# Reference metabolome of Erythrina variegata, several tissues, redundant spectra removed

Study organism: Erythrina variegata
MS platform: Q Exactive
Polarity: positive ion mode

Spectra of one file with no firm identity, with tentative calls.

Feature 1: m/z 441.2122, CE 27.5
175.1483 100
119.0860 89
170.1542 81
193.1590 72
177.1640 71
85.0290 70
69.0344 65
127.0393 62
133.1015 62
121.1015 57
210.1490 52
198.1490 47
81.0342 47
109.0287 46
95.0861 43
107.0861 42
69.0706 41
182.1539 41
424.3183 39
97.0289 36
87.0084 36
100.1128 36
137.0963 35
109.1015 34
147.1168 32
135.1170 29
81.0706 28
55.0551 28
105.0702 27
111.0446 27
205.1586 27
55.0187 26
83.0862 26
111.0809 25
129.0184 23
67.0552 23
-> Best ion formula, uncertain: C22H33O9+.
Assigned peaks: 55.0187 C3H3O+ | 55.0551 C4H7+ | 67.0552 C5H7+ | 69.0344 C4H5O+ | 69.0706 C5H9+ | 81.0342 C5H5O+ | 81.0706 C6H9+ | 83.0862 C6H11+ | 85.0290 C4H5O2+ | 87.0084 C3H3O3+ | 95.0861 C7H11+ | 97.0289 C5H5O2+ | 105.0702 C8H9+ | 107.0861 C8H11+ | 109.0287 C6H5O2+ | 109.1015 C8H13+ | 111.0446 C6H7O2+ | 111.0809 C7H11O+ | 119.0860 C9H11+ | 121.1015 C9H13+ | 127.0393 C6H7O3+ | 129.0184 C5H5O4+ | 133.1015 C10H13+ | 135.1170 C10H15+ | 137.0963 C9H13O+ | 147.1168 C11H15+ | 175.1483 C13H19+ | 177.1640 C13H21+ | 193.1590 C13H21O+ | 205.1586 C14H21O+

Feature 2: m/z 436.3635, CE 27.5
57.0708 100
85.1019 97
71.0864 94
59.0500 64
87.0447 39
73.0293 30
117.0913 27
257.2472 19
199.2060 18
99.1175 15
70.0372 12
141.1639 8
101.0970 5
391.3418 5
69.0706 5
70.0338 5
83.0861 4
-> Likely formula C23H46O6 ([M+NH4]+, ion C23H50NO6+).
Assigned peaks: 57.0708 C4H9+ | 59.0500 C3H7O+ | 69.0706 C5H9+ | 71.0864 C5H11+ | 73.0293 C3H5O2+ | 83.0861 C6H11+ | 85.1019 C6H13+ | 87.0447 C4H7O2+ | 99.1175 C7H15+ | 101.0970 C6H13O+ | 117.0913 C6H13O2+ | 141.1639 C10H21+ | 199.2060 C13H27O+ | 257.2472 C16H33O2+ | 391.3418 C22H47O5+ loss of CH3NO

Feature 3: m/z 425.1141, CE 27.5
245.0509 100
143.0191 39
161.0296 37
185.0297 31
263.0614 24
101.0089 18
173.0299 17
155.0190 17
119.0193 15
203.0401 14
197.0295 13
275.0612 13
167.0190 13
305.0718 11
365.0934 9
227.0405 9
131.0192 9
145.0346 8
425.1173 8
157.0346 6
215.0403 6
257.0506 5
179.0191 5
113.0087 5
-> Neutral losses: C6H10O5 to 263.0614, C6H12O6 to 245.0509, C12H20O10 to 101.0089. Ranked ion formulas (unconfirmed): C20H22N2NaO5S+ 0.14.

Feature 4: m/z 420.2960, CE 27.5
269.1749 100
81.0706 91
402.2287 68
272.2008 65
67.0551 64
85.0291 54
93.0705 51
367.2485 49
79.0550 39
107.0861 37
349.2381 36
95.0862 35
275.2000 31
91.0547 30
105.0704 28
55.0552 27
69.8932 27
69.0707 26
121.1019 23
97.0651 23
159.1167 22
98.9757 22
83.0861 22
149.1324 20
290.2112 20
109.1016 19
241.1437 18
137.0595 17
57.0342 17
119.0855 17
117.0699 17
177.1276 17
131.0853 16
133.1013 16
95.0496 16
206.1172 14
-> The ion is C21H42NO7+.
Assigned peaks: 55.0552 C4H7+ | 57.0342 C3H5O+ | 67.0551 C5H7+ | 69.0707 C5H9+ | 79.0550 C6H7+ | 81.0706 C6H9+ | 83.0861 C6H11+ | 85.0291 C4H5O2+ | 91.0547 C7H7+ | 93.0705 C7H9+ | 95.0496 C6H7O+ | 95.0862 C7H11+ | 97.0651 C6H9O+ | 105.0704 C8H9+ | 107.0861 C8H11+ | 109.1016 C8H13+ | 117.0699 C9H9+ | 119.0855 C9H11+ | 121.1019 C9H13+ | 131.0853 C10H11+ | 133.1013 C10H13+ | 137.0595 C8H9O2+ | 149.1324 C11H17+ | 159.1167 C12H15+ | 177.1276 C12H17O+ | 206.1172 C12H16NO2+ | 272.2008 C18H26NO+ | 275.2000 C18H27O2+ | 290.2112 C18H28NO2+ | 349.2381 C21H33O4+ loss of H9NO3 | 367.2485 C21H35O5+ loss of 2 H2O + NH3

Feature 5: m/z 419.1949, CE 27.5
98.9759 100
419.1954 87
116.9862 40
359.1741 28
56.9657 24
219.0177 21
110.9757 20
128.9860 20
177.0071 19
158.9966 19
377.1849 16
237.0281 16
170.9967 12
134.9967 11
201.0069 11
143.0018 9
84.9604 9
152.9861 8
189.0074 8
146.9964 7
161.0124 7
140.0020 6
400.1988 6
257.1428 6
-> Neutral losses: C2H2O to 377.1849, C2H4O2 to 359.1741.

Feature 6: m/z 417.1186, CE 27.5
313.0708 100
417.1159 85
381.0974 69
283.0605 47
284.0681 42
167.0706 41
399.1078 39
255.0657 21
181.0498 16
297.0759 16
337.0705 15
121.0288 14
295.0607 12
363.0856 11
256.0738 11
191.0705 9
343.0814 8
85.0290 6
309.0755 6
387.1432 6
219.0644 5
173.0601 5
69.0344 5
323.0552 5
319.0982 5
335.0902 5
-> Neutral losses: H2O to 399.1078, 2 H2O to 381.0974, C6H10O5 to 255.0657. Ranked ion formulas (unconfirmed): C21H21O9+ 0.88. Under C21H21O9+: fragments: 399.1078 C21H19O8+, 381.0974 C21H17O7+, 363.0856 C21H15O6+, 343.0814 C18H15O7+, 337.0705 C19H13O6+, 323.0552 C18H11O6+, 319.0982 C20H15O4+, 313.0708 C17H13O6+, 309.0755 C18H13O5+, 297.0759 C17H13O5+, 295.0607 C17H11O5+, 283.0605 C16H11O5+, 255.0657 C15H11O4+, 191.0705 C11H11O3+, 181.0498 C9H9O4+, 173.0601 C11H9O2+, 167.0706 C9H11O3+, 121.0288 C7H5O2+, 85.0290 C4H5O2+, 69.0344 C4H5O+. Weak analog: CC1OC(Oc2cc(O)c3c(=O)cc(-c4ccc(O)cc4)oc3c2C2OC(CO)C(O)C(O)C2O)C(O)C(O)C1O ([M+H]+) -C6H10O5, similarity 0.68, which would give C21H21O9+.

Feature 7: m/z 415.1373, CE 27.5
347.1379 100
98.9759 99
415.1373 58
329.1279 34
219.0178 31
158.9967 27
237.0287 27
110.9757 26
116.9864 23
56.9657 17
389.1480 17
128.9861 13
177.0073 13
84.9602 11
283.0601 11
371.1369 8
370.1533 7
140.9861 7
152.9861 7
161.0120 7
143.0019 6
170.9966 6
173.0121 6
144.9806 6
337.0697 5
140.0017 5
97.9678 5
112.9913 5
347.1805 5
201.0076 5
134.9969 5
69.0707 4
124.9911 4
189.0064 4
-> Reads as calcium adduct ion (CaC14H28N2O8Na+).

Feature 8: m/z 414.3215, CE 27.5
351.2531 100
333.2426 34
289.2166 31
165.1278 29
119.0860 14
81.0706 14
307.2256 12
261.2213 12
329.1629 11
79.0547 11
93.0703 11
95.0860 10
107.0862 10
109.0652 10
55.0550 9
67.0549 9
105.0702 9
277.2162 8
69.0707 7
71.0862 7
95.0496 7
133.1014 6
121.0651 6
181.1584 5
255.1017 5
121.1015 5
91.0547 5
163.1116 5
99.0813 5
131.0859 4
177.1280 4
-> Likely formula C23H40O5 ([M+NH4]+, ion C23H44NO5+).
Assigned peaks: 55.0550 C4H7+ | 67.0549 C5H7+ | 69.0707 C5H9+ | 71.0862 C5H11+ | 79.0547 C6H7+ | 81.0706 C6H9+ | 91.0547 C7H7+ | 93.0703 C7H9+ | 95.0496 C6H7O+ | 95.0860 C7H11+ | 99.0813 C6H11O+ | 105.0702 C8H9+ | 107.0862 C8H11+ | 109.0652 C7H9O+ | 119.0860 C9H11+ | 121.0651 C8H9O+ | 121.1015 C9H13+ | 131.0859 C10H11+ | 133.1014 C10H13+ | 163.1116 C11H15O+ | 165.1278 C11H17O+ | 177.1280 C12H17O+ | 181.1584 C12H21O+ | 333.2426 C21H33O3+ loss of C2H11NO2 | 351.2531 C21H35O4+ loss of C2H9NO

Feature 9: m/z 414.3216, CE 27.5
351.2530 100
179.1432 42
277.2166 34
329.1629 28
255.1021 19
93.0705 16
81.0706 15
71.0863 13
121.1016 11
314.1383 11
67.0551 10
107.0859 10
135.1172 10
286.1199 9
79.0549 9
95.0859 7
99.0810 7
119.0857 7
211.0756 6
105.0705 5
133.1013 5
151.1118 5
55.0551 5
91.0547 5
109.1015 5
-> Likely formula C23H40O5 ([M+NH4]+, ion C23H44NO5+).
Assigned peaks: 55.0551 C4H7+ | 67.0551 C5H7+ | 71.0863 C5H11+ | 79.0549 C6H7+ | 81.0706 C6H9+ | 91.0547 C7H7+ | 93.0705 C7H9+ | 95.0859 C7H11+ | 99.0810 C6H11O+ | 105.0705 C8H9+ | 107.0859 C8H11+ | 109.1015 C8H13+ | 119.0857 C9H11+ | 121.1016 C9H13+ | 133.1013 C10H13+ | 135.1172 C10H15+ | 151.1118 C10H15O+ | 179.1432 C12H19O+ | 351.2530 C21H35O4+ loss of C2H9NO

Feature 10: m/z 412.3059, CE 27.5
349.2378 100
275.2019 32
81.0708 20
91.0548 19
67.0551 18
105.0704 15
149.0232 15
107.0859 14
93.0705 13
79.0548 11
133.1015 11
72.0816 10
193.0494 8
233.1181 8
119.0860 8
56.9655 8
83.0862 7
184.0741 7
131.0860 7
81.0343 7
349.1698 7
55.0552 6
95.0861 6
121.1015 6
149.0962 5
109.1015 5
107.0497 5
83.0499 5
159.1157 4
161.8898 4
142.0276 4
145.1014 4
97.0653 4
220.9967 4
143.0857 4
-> Likely formula C23H38O5 ([M+NH4]+, ion C23H42NO5+).
Assigned peaks: 55.0552 C4H7+ | 67.0551 C5H7+ | 79.0548 C6H7+ | 81.0343 C5H5O+ | 81.0708 C6H9+ | 83.0499 C5H7O+ | 83.0862 C6H11+ | 91.0548 C7H7+ | 93.0705 C7H9+ | 95.0861 C7H11+ | 97.0653 C6H9O+ | 105.0704 C8H9+ | 107.0497 C7H7O+ | 107.0859 C8H11+ | 109.1015 C8H13+ | 119.0860 C9H11+ | 121.1015 C9H13+ | 131.0860 C10H11+ | 133.1015 C10H13+ | 143.0857 C11H11+ | 145.1014 C11H13+ | 149.0232 C8H5O3+ | 149.0962 C10H13O+ | 193.0494 C10H9O4+ | 349.2378 C21H33O4+ loss of C2H9NO

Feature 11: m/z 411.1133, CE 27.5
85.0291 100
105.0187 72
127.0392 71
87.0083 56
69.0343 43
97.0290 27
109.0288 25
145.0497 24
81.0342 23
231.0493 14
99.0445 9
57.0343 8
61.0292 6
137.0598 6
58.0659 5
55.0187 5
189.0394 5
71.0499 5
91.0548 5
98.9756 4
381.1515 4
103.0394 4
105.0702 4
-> Best ion formula, uncertain: C15H23O13+.
Chance of each structure for C15H24O14 [M+H-H2O]+: O=C(O)CC(=O)OCC1OC(OC2C(CO)OC(O)C(O)C2O)C(O)C(O)C1O (in silico): 0.11 | O=C(O)CC(=O)OCC1OC(OCC2OC(O)C(O)C(O)C2O)C(O)C(O)C1O (in silico): 0.06 | other: 0.83
Assigned peaks: 55.0187 C3H3O+ | 57.0343 C3H5O+ | 61.0292 C2H5O2+ | 69.0343 C4H5O+ | 71.0499 C4H7O+ | 81.0342 C5H5O+ | 85.0291 C4H5O2+ | 87.0083 C3H3O3+ | 91.0548 C7H7+ | 97.0290 C5H5O2+ | 99.0445 C5H7O2+ | 103.0394 C4H7O3+ | 105.0187 C3H5O4+ | 105.0702 C8H9+ | 109.0288 C6H5O2+ | 127.0392 C6H7O3+ | 137.0598 C8H9O2+ | 145.0497 C6H9O4+ | 189.0394 C7H9O6+ | 231.0493 C9H11O7+

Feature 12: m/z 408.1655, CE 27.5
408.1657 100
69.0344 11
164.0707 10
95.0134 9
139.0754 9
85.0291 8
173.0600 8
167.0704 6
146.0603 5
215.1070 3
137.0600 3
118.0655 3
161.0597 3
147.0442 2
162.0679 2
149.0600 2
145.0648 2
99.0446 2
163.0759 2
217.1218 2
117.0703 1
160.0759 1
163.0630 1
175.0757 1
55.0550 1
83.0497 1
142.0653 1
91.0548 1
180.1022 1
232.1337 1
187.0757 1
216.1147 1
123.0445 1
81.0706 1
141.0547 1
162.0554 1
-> Best ion formula, uncertain: C20H26NO8+.
Assigned peaks: 55.0550 C4H7+ | 69.0344 C4H5O+ | 81.0706 C6H9+ | 83.0497 C5H7O+ | 85.0291 C4H5O2+ | 91.0548 C7H7+ | 95.0134 C5H3O2+ | 99.0446 C5H7O2+ | 117.0703 C9H9+ | 118.0655 C8H8N+ | 123.0445 C7H7O2+ | 137.0600 C8H9O2+ | 139.0754 C8H11O2+ | 141.0547 C7H9O3+ | 142.0653 C10H8N+ | 145.0648 C10H9O+ | 146.0603 C9H8NO+ | 147.0442 C9H7O2+ | 149.0600 C9H9O2+ | 160.0759 C10H10NO+ | 161.0597 C10H9O2+ | 162.0554 C9H8NO2+ | 162.0679 C10H10O2+• | 163.0630 C9H9NO2+• | 163.0759 C10H11O2+ | 164.0707 C9H10NO2+ | 167.0704 C9H11O3+ | 173.0600 C11H9O2+ | 175.0757 C11H11O2+ | 180.1022 C10H14NO2+ | 187.0757 C12H11O2+ | 215.1070 C14H15O2+ | 216.1147 C14H16O2+• | 217.1218 C14H17O2+ | 232.1337 C14H18NO2+ | 408.1657 precursor

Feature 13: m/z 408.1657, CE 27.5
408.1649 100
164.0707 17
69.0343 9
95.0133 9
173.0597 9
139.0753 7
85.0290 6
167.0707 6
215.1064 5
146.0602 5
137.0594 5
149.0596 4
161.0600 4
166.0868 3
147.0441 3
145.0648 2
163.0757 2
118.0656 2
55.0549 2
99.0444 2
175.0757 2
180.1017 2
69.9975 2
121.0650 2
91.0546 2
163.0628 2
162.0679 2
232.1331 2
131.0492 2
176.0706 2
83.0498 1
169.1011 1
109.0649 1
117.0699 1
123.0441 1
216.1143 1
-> Best ion formula, uncertain: C20H26NO8+.
Assigned peaks: 55.0549 C4H7+ | 69.0343 C4H5O+ | 83.0498 C5H7O+ | 85.0290 C4H5O2+ | 91.0546 C7H7+ | 95.0133 C5H3O2+ | 99.0444 C5H7O2+ | 109.0649 C7H9O+ | 117.0699 C9H9+ | 118.0656 C8H8N+ | 121.0650 C8H9O+ | 123.0441 C7H7O2+ | 131.0492 C9H7O+ | 137.0594 C8H9O2+ | 139.0753 C8H11O2+ | 145.0648 C10H9O+ | 146.0602 C9H8NO+ | 147.0441 C9H7O2+ | 149.0596 C9H9O2+ | 161.0600 C10H9O2+ | 162.0679 C10H10O2+• | 163.0628 C9H9NO2+• | 163.0757 C10H11O2+ | 164.0707 C9H10NO2+ | 166.0868 C9H12NO2+ | 167.0707 C9H11O3+ | 169.1011 C13H13+ | 173.0597 C11H9O2+ | 175.0757 C11H11O2+ | 176.0706 C10H10NO2+ | 180.1017 C10H14NO2+ | 215.1064 C14H15O2+ | 232.1331 C14H18NO2+ | 408.1649 precursor

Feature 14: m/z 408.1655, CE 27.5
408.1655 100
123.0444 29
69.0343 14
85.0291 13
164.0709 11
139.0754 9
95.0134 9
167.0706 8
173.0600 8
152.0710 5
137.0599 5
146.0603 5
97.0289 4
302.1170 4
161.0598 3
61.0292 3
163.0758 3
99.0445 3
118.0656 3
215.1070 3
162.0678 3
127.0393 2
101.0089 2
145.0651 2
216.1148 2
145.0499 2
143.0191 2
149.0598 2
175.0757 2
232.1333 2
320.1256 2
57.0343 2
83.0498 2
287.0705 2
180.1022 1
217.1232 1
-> Best ion formula, uncertain: C20H26NO8+.
Assigned peaks: 57.0343 C3H5O+ | 61.0292 C2H5O2+ | 69.0343 C4H5O+ | 83.0498 C5H7O+ | 85.0291 C4H5O2+ | 95.0134 C5H3O2+ | 97.0289 C5H5O2+ | 99.0445 C5H7O2+ | 118.0656 C8H8N+ | 123.0444 C7H7O2+ | 127.0393 C6H7O3+ | 137.0599 C8H9O2+ | 139.0754 C8H11O2+ | 143.0191 C2H7O7+ | 145.0499 C6H9O4+ | 145.0651 C10H9O+ | 146.0603 C9H8NO+ | 149.0598 C9H9O2+ | 152.0710 C8H10NO2+ | 161.0598 C10H9O2+ | 163.0758 C10H11O2+ | 164.0709 C9H10NO2+ | 167.0706 C9H11O3+ | 173.0600 C11H9O2+ | 175.0757 C11H11O2+ | 180.1022 C10H14NO2+ | 215.1070 C14H15O2+ | 217.1232 C14H17O2+ | 232.1333 C14H18NO2+ | 408.1655 precursor

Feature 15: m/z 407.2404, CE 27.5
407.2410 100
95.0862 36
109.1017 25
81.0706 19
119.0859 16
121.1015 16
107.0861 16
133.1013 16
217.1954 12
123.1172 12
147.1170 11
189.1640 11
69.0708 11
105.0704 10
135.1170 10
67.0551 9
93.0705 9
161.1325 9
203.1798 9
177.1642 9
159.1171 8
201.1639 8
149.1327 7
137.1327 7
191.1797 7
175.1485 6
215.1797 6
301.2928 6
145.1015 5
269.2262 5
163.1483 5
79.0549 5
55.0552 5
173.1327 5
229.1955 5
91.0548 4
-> Fragments with one fitting formula: 173.1327 C13H17+, 163.1483 C12H19+, 161.1325 C12H17+, 159.1171 C12H15+, 149.1327 C11H17+, 147.1170 C11H15+, 145.1015 C11H13+, 137.1327 C10H17+, 135.1170 C10H15+, 133.1013 C10H13+, 123.1172 C9H15+, 121.1015 C9H13+, 119.0859 C9H11+, 109.1017 C8H13+, 107.0861 C8H11+, 105.0704 C8H9+, 95.0862 C7H11+, 93.0705 C7H9+, 91.0548 C7H7+, 81.0706 C6H9+, 79.0549 C6H7+.

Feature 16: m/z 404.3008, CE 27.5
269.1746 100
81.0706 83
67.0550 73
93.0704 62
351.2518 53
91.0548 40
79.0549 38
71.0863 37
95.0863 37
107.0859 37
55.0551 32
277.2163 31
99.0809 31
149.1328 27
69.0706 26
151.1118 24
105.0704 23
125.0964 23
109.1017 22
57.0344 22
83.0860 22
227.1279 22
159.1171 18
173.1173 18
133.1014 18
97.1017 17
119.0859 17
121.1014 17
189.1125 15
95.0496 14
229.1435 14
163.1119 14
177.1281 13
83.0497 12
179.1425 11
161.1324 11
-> Likely formula C21H38O6 ([M+NH4]+, ion C21H42NO6+).
Assigned peaks: 55.0551 C4H7+ | 57.0344 C3H5O+ | 67.0550 C5H7+ | 69.0706 C5H9+ | 71.0863 C5H11+ | 79.0549 C6H7+ | 81.0706 C6H9+ | 83.0497 C5H7O+ | 83.0860 C6H11+ | 91.0548 C7H7+ | 93.0704 C7H9+ | 95.0496 C6H7O+ | 95.0863 C7H11+ | 97.1017 C7H13+ | 99.0809 C6H11O+ | 105.0704 C8H9+ | 107.0859 C8H11+ | 109.1017 C8H13+ | 119.0859 C9H11+ | 121.1014 C9H13+ | 125.0964 C8H13O+ | 133.1014 C10H13+ | 149.1328 C11H17+ | 151.1118 C10H15O+ | 159.1171 C12H15+ | 161.1324 C12H17+ | 163.1119 C11H15O+ | 173.1173 C9H17O3+ | 177.1281 C12H17O+ | 179.1425 C12H19O+ | 189.1125 C9H17O4+ | 229.1435 C12H21O4+ | 277.2163 C18H29O2+
